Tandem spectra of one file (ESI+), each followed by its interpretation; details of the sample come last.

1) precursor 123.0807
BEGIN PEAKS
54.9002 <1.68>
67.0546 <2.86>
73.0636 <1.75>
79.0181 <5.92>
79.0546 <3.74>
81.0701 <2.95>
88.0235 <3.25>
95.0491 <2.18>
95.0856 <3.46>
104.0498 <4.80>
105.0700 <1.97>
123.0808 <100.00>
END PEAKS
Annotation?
Ion C8H11O+, likely [M+H]+ of C8H10O; structure open. Estimated probability 0.81. It comes off at 1.7 min.
Assigned peaks: 67.0546 C5H7+ (C3H4O lost) | 79.0181 C5H3O+ (C3H8 lost) | 79.0546 C6H7+ (C2H4O lost) | 81.0701 C6H9+ (C2H2O lost) | 95.0491 C6H7O+ (C2H4 lost) | 95.0856 C7H11+ (CO lost) | 105.0700 C8H9+ (H2O lost) | 123.0808 C8H11O+ (precursor)

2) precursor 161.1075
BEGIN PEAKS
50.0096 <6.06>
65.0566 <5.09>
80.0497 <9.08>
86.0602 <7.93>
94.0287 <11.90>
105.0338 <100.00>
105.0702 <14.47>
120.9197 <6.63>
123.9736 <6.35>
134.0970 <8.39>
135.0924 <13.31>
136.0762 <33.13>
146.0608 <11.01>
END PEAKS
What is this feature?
Ion formula probably C10H13N2+. Much of the strong signal is not assigned to this ion. It comes off at 1.7 min.

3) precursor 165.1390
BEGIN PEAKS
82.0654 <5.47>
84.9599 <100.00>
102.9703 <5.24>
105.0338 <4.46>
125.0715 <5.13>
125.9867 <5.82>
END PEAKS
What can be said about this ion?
Composition C10H17N2+; not identified further. This scan alone may not settle the call. Much of the strong signal is not assigned to this ion. It comes off at 1.7 min.

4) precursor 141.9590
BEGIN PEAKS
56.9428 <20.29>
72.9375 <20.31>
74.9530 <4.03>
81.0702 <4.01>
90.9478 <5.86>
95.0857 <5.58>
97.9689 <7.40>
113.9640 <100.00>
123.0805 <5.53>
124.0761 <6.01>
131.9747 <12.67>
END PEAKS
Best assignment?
Reads as iron adduct ion (FeC3H4NO2+). Estimated probability 0.97. It comes off at 1.7 min.

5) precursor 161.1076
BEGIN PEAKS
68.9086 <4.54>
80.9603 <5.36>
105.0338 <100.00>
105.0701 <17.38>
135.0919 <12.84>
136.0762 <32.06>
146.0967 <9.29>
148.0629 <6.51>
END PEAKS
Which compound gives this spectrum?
Ion formula probably C10H13N2+. This scan alone may not settle the call. Much of the strong signal is not assigned to this ion. It comes off at 1.7 min.

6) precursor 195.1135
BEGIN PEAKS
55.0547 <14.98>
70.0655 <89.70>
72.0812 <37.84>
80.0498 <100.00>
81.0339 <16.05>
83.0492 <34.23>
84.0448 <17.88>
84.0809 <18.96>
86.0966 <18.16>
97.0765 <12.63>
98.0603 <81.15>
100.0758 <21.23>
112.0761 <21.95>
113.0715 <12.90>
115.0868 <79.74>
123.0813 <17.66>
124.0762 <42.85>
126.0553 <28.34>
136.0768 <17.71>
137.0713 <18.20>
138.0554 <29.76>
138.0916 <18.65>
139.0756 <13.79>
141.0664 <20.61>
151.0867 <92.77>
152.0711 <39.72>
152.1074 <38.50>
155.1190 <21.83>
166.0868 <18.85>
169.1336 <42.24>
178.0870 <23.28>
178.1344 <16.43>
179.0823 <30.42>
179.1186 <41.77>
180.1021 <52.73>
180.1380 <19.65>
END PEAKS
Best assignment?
Composition C10H15N2O2+; not identified further. This scan alone may not settle the call. Estimated probability 0.91. It comes off at 1.8 min.
Assigned peaks: 55.0547 C4H7+ (C6H8N2O2 lost) | 70.0655 C4H8N+ (C6H7NO2 lost) | 72.0812 C4H10N+ (C6H5NO2 lost) | 80.0498 C5H6N+ (C5H9NO2 lost) | 81.0339 C5H5O+ (C5H10N2O lost) | 83.0492 C5H7O+ (C5H8N2O lost) | 84.0448 C4H6NO+ (C6H9NO lost) | 84.0809 C5H10N+ (C5H5NO2 lost) | 86.0966 C5H12N+ (C5H3NO2 lost) | 97.0765 C5H9N2+ (C5H6O2 lost) | 98.0603 C5H8NO+ (C5H7NO lost) | 100.0758 C5H10NO+ (C5H5NO lost) | 112.0761 C6H10NO+ (C4H5NO lost) | 113.0715 C5H9N2O+ (C5H6O lost) | 115.0868 C5H11N2O+ (C5H4O lost) | 123.0813 C8H11O+ (C2H4N2O lost) | 124.0762 C7H10NO+ (C3H5NO lost) | 126.0553 C6H8NO2+ (C4H7N lost) | 136.0768 C8H10NO+ (C2H5NO lost) | 137.0713 C7H9N2O+ (C3H6O lost) | 138.0554 C7H8NO2+ (C3H7N lost) | 138.0916 C8H12NO+ (C2H3NO lost) | 139.0756 C8H11O2+ (C2H4N2 lost) | 141.0664 C6H9N2O2+ (C4H6 lost) | 151.0867 C8H11N2O+ (C2H4O lost) | 152.0711 C8H10NO2+ (C2H5N lost) | 152.1074 C9H14NO+ (HNCO lost) | 166.0868 C9H12NO2+ (CH3N lost) | 178.0870 C10H12NO2+ (NH3 lost) | 179.0823 C9H11N2O2+ (CH4 lost)

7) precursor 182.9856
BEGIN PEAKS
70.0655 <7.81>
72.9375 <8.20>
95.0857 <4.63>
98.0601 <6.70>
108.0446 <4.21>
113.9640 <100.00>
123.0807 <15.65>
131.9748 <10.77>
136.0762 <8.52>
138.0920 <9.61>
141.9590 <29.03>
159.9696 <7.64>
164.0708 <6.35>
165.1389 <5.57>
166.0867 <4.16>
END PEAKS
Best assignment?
Reads as iron adduct ion (FeC5H7N2O2+). Estimated probability 0.70. It comes off at 1.8 min.

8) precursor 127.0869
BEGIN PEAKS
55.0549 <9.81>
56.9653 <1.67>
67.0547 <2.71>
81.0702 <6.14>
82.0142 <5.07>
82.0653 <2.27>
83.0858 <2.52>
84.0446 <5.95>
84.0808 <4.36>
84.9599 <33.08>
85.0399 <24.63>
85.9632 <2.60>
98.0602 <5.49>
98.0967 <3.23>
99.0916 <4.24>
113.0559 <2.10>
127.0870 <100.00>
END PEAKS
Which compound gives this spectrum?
Ion C6H11N2O+, likely [M+H]+ of C6H10N2O; structure open. Estimated probability 0.80. It comes off at 1.8 min.
Assigned peaks: 55.0549 C4H7+ (C2H4N2O lost) | 67.0547 C5H7+ (CH4N2O lost) | 82.0653 C5H8N+ (CH3NO lost) | 84.0446 C4H6NO+ (C2H5N lost) | 84.0808 C5H10N+ (HNCO lost) | 85.0399 C3H5N2O+ (C3H6 lost) | 98.0602 C5H8NO+ (CH3N lost) | 99.0916 C5H11N2+ (CO lost) | 127.0870 C6H11N2O+ (precursor)

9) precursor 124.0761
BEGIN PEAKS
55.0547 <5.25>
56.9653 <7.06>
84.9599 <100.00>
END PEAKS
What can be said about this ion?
Ion formula probably C7H10NO+. This scan alone may not settle the call. Much of the strong signal is not assigned to this ion. It comes off at 1.8 min.

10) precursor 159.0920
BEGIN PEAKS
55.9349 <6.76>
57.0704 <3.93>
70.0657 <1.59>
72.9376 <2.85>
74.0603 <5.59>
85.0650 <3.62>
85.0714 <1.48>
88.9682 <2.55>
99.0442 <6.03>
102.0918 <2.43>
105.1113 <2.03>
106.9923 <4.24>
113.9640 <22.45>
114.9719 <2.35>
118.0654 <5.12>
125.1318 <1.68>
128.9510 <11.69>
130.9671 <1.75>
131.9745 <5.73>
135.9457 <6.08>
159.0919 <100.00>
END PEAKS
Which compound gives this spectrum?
Composition C10H11N2+; not identified further. This scan alone may not settle the call. It comes off at 1.8 min.

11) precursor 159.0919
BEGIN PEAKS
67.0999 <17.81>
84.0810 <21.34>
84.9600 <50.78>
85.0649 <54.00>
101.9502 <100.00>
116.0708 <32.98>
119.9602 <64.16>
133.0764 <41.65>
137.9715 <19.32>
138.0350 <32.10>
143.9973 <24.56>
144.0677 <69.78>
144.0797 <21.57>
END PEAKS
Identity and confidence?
Ion formula probably C10H11N2+. Much of the strong signal is not assigned to this ion. It comes off at 1.8 min.

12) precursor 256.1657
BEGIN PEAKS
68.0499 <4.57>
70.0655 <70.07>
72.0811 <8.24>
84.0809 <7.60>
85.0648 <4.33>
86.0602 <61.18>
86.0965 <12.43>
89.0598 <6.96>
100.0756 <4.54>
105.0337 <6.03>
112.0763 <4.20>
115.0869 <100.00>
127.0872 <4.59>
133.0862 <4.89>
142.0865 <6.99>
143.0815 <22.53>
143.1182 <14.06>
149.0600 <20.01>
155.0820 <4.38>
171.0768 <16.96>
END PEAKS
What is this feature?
Ion formula probably C12H22N3O3+. Estimated probability 0.82. It comes off at 1.8 min.
Assigned peaks: 68.0499 C4H6N+ (C8H16N2O3 lost) | 70.0655 C4H8N+ (C8H14N2O3 lost) | 72.0811 C4H10N+ (C8H12N2O3 lost) | 84.0809 C5H10N+ (C7H12N2O3 lost) | 85.0648 C5H9O+ (C7H13N3O2 lost) | 86.0602 C4H8NO+ (C8H14N2O2 lost) | 86.0965 C5H12N+ (C7H10N2O3 lost) | 100.0756 C5H10NO+ (C7H12N2O2 lost) | 105.0337 C7H5O+ (C5H17N3O2 lost) | 112.0763 C6H10NO+ (C6H12N2O2 lost) | 115.0869 C5H11N2O+ (C7H11NO2 lost) | 127.0872 C6H11N2O+ (C6H11NO2 lost) | 142.0865 C7H12NO2+ (C5H10N2O lost) | 143.0815 C6H11N2O2+ (C6H11NO lost) | 143.1182 C7H15N2O+ (C5H7NO2 lost) | 149.0600 C9H9O2+ (C3H13N3O lost) | 155.0820 C7H11N2O2+ (C5H11NO lost) | 171.0768 C7H11N2O3+ (C5H11N lost)

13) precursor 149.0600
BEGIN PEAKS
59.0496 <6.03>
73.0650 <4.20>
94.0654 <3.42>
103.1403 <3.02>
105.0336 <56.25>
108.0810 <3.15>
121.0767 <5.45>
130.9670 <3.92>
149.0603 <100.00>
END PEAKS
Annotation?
Tentatively Cinnamic acid, O=C(O)C=Cc1ccccc1 (C9H8O2, [M+H]+). Estimated probability 0.56. It comes off at 1.8 min.
Assigned peaks: 105.0336 C7H5O+ (C2H4O lost) | 149.0603 C9H9O2+ (precursor)
Chance of each structure for C9H8O2 [M+H]+: 56% Cinnamic acid, O=C(O)C=Cc1ccccc1 | 13% Vinyl benzoate, C=COC(=O)c1ccccc1 | 31% none of these

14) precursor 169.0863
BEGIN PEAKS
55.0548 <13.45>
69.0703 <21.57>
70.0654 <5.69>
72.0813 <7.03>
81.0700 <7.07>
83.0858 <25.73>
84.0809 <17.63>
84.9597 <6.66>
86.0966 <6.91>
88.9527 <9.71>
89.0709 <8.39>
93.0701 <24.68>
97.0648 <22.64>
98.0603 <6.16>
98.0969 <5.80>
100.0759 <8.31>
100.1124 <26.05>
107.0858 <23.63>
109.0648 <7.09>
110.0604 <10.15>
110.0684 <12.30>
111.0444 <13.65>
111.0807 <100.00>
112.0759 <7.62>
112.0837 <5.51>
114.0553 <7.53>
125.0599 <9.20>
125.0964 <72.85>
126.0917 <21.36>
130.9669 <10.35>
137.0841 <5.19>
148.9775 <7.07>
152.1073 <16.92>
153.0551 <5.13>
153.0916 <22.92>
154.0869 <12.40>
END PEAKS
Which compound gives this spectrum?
Mass differences fit CO2 to 125.0964, C3H2O3 to 83.0858. By mass alone: 153.0916 C9H13O2+, 153.0551 C8H9O3+, 125.0964 C8H13O+, 125.0599 C7H9O2+, 114.0553 C5H8NO2+, 112.0759 C6H10NO+, 111.0807 C7H11O+, 111.0444 C6H7O2+, 110.0604 C6H8NO+, 109.0648 C7H9O+, 107.0858 C8H11+, 100.0759 C5H10NO+, 98.0603 C5H8NO+, 97.0648 C6H9O+, 93.0701 C7H9+, 89.0709 C3H9N2O+, 83.0858 C6H11+, 81.0700 C6H9+, 69.0703 C5H9+, 55.0548 C4H7+. Formula: undetermined. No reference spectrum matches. It comes off at 1.8 min.

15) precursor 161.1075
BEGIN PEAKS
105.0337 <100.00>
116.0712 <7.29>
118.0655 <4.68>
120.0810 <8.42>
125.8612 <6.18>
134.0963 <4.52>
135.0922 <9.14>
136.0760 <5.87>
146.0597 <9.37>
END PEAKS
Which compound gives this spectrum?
Ion formula probably C10H13N2+. Much of the strong signal is not assigned to this ion. It comes off at 1.8 min.

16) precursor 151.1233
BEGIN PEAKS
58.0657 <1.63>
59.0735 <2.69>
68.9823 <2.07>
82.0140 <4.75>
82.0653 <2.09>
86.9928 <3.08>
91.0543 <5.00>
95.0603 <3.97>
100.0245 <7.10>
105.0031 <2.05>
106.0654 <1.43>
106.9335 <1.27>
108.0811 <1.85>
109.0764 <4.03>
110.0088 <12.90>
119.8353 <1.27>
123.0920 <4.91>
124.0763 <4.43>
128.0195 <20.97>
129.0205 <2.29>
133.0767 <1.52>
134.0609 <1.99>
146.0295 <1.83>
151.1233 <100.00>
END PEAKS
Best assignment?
Ion formula probably C9H15N2+. This scan alone may not settle the call. It comes off at 1.8 min.

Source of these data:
Organism: Homo sapiens
Instrument: Q Exactive
Preparation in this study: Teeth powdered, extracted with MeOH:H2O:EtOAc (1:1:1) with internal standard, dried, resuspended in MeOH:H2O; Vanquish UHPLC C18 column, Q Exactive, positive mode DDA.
Material: tooth crown (enamel and dentin)
Method: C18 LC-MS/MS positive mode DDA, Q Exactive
Treatment: hydrogen peroxide bleaching
Data set: phase 3 300 human teeth samples
Tags: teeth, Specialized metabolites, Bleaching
